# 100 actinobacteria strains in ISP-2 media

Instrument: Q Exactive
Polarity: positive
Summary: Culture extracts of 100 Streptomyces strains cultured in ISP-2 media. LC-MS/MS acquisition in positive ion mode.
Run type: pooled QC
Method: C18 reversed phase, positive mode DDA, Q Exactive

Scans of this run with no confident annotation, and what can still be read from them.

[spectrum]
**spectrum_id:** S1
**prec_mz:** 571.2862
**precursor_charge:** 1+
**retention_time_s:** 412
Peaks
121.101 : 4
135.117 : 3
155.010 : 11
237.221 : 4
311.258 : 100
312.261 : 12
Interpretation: Fragment formulas: 311.258 C19H35O3+, 155.010 C3H8O5P+. A weak lead: LPI 16:1, C25H47O12P, [M+H]+.

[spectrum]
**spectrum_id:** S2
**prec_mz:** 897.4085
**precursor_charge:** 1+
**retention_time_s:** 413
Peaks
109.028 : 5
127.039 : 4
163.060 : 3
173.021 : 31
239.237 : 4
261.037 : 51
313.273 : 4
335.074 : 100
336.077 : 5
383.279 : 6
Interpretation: Ion formula probably C37H70O22P+.
Structure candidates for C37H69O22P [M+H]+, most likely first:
  LPIM2(16:0/0:0), CCCCCCCCCCCCCCCC(=O)OCC(O)COP(=O)(O)OC1C(OC2OC(CO)C(O)C(O)C2O)C(O)C(O)C(O)C1OC1OC(CO)C(O)C(O)C1O (37%)
  other (63%)

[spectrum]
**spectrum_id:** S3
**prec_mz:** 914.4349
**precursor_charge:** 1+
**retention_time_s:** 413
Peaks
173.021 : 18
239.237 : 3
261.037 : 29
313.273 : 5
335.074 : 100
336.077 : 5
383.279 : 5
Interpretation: Peaks explained: 335.074 C9H20O11P+, 313.273 C19H37O3+, 261.037 C6H14O9P+, 173.021 C3H10O6P+. Ion formula probably C37H73NO22P+.
Structure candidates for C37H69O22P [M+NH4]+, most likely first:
  LPIM2(16:0/0:0), CCCCCCCCCCCCCCCC(=O)OCC(O)COP(=O)(O)OC1C(OC2OC(CO)C(O)C(O)C2O)C(O)C(O)C(O)C1OC1OC(CO)C(O)C(O)C1O (19%)
  other (81%)

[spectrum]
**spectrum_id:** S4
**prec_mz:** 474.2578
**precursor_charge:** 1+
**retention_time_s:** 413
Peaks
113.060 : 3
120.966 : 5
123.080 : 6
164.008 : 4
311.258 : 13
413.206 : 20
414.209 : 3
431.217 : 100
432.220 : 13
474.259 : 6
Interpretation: Main product ions: 431.217 C19H37NaO7P+, 413.206 C19H35NaO6P+, 311.258 C19H35O3+. A weak lead: LPE 16:1, C21H42NO7P, [M+Na]+.

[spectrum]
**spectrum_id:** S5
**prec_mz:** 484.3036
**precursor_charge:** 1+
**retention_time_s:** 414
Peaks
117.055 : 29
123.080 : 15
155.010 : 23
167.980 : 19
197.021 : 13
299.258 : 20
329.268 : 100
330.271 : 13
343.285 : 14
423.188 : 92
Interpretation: Losses from the precursor: C2H8NO4P to 343.285. Peaks explained: 329.268 C19H37O4+, 155.010 C3H8O5P+, 117.055 C5H9O3+. Ion formula probably C22H47NO8P+.

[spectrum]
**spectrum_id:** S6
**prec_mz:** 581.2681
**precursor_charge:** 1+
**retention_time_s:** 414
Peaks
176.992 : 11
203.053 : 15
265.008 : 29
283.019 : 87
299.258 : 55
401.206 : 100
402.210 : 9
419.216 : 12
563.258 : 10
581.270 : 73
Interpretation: Losses from the precursor: C6H10O5 to 419.216, C6H12O6 to 401.206. Probably LPI 15:0, C24H47O12P, as [M+Na]+.

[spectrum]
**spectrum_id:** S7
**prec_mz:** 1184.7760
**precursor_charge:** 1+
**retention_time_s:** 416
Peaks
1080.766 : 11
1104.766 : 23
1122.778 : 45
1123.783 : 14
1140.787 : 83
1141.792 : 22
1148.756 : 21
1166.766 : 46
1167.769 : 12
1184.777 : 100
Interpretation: Losses from the precursor: H2O to 1166.766, 2 H2O to 1148.756, CO2 to 1140.787. Formula: undetermined. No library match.

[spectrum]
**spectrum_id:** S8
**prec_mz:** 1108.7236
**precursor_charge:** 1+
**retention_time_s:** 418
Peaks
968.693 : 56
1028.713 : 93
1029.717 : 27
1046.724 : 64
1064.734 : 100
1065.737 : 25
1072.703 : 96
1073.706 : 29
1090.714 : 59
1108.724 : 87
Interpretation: Losses from the precursor: H2O to 1090.714, 2 H2O to 1072.703, CO2 to 1064.734. Formula: undetermined. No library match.
